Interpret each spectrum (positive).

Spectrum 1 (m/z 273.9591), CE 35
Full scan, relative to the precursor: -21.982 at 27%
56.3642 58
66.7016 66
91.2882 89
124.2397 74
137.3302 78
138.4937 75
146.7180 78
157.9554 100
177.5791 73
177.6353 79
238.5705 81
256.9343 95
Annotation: Best ion formula, uncertain: C6H5KNO9+. A better scan would help confirm this. Much of the strong signal is not assigned to this ion. Retention 1090 s.

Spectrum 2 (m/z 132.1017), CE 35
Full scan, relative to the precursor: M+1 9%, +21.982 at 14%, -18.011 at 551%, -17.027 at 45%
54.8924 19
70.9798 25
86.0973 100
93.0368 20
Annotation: Ion C6H14NO2+, likely [M+H]+ of C6H13NO2; structure open. Likely class: Carboxylic acids and derivatives. Confidence 0.77. Retention 1076 s.
Assigned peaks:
- 86.0973: C5H12N+ (loss of CH2O2)
Candidates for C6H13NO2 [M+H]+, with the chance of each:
- Isoleucine, CCC(C)C(N)C(=O)O: 27%
- Leucine, CC(C)CC(N)C(=O)O: 5%
- not listed: 68%

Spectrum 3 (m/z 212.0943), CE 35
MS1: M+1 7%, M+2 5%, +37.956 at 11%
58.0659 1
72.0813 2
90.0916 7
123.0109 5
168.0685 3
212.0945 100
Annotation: The ion is C7H18NO4S+. Likely class: Organic sulfonic acids and derivatives. Confidence 1.00. Retention 1068 s.
Assigned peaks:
- 58.0659: C3H8N+
- 72.0813: C4H10N+
- 90.0916: C4H12NO+
- 123.0109: C3H7O3S+ (loss of C4H11NO)
- 168.0685: C5H14NO3S+ (loss of C2H4O)
- 212.0945: C7H18NO4S+ precursor
Candidates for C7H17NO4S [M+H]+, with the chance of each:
- C[N+](C)(CCO)CCCS(=O)(=O)[O-]: 30%
- not listed: 70%

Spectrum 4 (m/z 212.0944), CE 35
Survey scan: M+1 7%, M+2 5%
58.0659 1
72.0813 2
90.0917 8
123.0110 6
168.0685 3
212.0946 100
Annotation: The ion is C7H18NO4S+. Likely class: Organic sulfonic acids and derivatives. Confidence 1.00. Retention 1090 s.
Assigned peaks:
- 58.0659: C3H8N+
- 72.0813: C4H10N+
- 90.0917: C4H12NO+
- 123.0110: C3H7O3S+ (loss of C4H11NO)
- 168.0685: C5H14NO3S+ (loss of C2H4O)
- 212.0946: C7H18NO4S+ precursor
Candidates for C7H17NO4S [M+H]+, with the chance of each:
- C[N+](C)(CCO)CCCS(=O)(=O)[O-]: 30%
- not listed: 70%

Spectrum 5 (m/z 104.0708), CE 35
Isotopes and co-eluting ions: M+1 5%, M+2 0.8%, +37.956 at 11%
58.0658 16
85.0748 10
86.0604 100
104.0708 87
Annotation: Best ion formula, uncertain: C4H10NO2+. Confidence 0.81. Retention 1079 s.
Assigned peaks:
- 58.0658: C3H8N+ (loss of CH2O2)
- 86.0604: C4H8NO+ (loss of H2O)
- 104.0708: C4H10NO2+ precursor
Candidates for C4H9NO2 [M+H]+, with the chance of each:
- HBA, CC(O)CC(N)=O: 22%
- azetidin-1-ylmethanediol, OC(O)N1CCC1: 5%
- not listed: 73%

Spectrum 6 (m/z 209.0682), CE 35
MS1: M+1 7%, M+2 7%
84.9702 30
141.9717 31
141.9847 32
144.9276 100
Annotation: Best ion formula, uncertain: C8H14KN2O2+. Another ion of the same compound would help confirm this. Much of the strong signal is not assigned to this ion. Retention 1072 s.

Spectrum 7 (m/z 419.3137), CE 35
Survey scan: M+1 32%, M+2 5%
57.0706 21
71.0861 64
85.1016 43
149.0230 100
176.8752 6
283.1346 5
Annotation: Candidate ion formulas, none certain: C26H43O4+ (score 0.84, explains 86%). Under C26H43O4+: peaks explained: 149.0230 C8H5O3+, 85.1016 C6H13+, 71.0861 C5H11+, 57.0706 C4H9+. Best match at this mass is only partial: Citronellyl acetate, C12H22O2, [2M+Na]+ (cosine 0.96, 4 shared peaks). Retention 1065 s.

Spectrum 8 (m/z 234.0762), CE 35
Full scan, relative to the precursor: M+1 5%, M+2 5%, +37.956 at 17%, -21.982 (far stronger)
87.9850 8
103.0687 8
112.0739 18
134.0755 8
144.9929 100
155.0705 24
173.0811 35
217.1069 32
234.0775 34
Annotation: Tentatively C[N+](C)(CCO)CCCS(=O)(=O)[O-] (C7H17NO4S, [M+Na]+). Likely class: Organic sulfonic acids and derivatives. Confidence 0.58. Retention 1069 s.
Assigned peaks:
- 87.9850: C2H2NOS+
- 112.0739: C4H11NNaO+
- 144.9929: C3H6NaO3S+ (loss of C4H11NO)
- 234.0775: C7H17NNaO4S+ precursor
Candidates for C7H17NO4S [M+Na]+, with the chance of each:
- C[N+](C)(CCO)CCCS(=O)(=O)[O-]: 58%
- not listed: 42%

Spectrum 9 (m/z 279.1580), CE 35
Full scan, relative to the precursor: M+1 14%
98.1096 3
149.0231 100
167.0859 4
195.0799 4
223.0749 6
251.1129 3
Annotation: Ion C16H23O4+, likely [M+H]+ of C16H22O4; structure open. Likely class: Benzene and substituted derivatives. Confidence 0.70. Retention 1090 s.
Assigned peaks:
- 149.0231: C8H5O3+
- 167.0859: C13H11+
- 195.0799: C14H11O+ (loss of C2H12O3)
Candidates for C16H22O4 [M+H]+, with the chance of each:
- Diisobutyl phthalate, CC(C)COC(=O)c1ccccc1C(=O)OCC(C)C: 29%
- Dibutyl phthalate, CCCCOC(=O)c1ccccc1C(=O)OCCCC: 5%
- not listed: 66%

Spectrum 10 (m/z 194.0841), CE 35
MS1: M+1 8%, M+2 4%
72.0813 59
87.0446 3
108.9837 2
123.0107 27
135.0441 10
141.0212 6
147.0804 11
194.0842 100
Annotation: Best ion formula, uncertain: C7H16NO3S+. Confidence 0.77. Retention 1068 s.
Assigned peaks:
- 72.0813: C4H10N+
- 87.0446: C4H7O2+
- 123.0107: C3H7O3S+ (loss of C4H9N)
- 194.0842: C7H16NO3S+ precursor

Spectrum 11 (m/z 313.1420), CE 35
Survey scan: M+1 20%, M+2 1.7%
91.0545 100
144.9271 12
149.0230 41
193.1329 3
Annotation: [M+H]+ of C19H20O4; probably Benzyl butyl phthalate, CCCCOC(=O)c1ccccc1C(=O)OCc1ccccc1 or a near isomer. Likely class: Benzene and substituted derivatives. Confidence 0.86. Retention 1065 s.
Assigned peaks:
- 91.0545: C7H7+
- 149.0230: C8H5O3+
Candidates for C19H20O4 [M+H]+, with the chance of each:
- Benzyl butyl phthalate, CCCCOC(=O)c1ccccc1C(=O)OCc1ccccc1: 86%
- not listed: 14%

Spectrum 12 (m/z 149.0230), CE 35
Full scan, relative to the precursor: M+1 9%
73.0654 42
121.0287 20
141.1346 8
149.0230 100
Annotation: Best ion formula, uncertain: C8H5O3+. Possibly formed in the source. Retention 1061 s.

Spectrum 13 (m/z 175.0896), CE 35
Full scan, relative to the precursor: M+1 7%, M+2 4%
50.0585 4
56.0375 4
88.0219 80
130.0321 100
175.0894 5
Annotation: Tentatively N,N-dimethylmorpholine-4-carbothioamide, CN(C)C(=S)N1CCOCC1 (C7H14N2OS, [M+H]+). A better scan would help confirm this. Confidence 0.55. Retention 1083 s.
Assigned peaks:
- 88.0219: C3H6NS+ (loss of C4H9NO)
- 130.0321: C5H8NOS+ (loss of C2H7N)
- 175.0894: C7H15N2OS+ precursor
Candidates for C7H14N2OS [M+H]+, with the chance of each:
- N,N-dimethylmorpholine-4-carbothioamide, CN(C)C(=S)N1CCOCC1: 55%
- not listed: 45%

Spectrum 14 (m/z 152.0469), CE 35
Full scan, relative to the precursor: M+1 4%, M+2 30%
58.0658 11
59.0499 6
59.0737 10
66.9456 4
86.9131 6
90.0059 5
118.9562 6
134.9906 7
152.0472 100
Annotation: Best ion formula, uncertain: C6H11KNO+. Another ion of the same compound would help confirm this. Retention 1083 s.

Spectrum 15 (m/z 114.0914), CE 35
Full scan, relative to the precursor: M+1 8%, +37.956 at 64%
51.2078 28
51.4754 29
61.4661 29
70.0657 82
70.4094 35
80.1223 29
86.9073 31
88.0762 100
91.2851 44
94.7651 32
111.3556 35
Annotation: Best ion formula, uncertain: C6H12NO+. Much of the strong signal is not assigned to this ion. Retention 1093 s.

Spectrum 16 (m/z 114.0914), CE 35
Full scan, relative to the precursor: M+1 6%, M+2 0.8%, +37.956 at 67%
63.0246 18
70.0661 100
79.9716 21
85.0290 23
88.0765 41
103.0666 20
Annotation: The ion is C6H12NO+. A better scan would help confirm this. Retention 1072 s.

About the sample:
Source: Mus musculus
Acquired on: Thermo Q Exactive Orbitrap
Sample metadata: health: diabetic pregnancy (hyperglycemic); time: embryonic day 10; treatment: 13C-glucose infusion of dam for 3 hours; material: maternal serum; genotype: Akita diabetic dam; chromatography: HILIC; SeQuant ZIC-HILIC (150 x 2.1mm,5um)
Dataset: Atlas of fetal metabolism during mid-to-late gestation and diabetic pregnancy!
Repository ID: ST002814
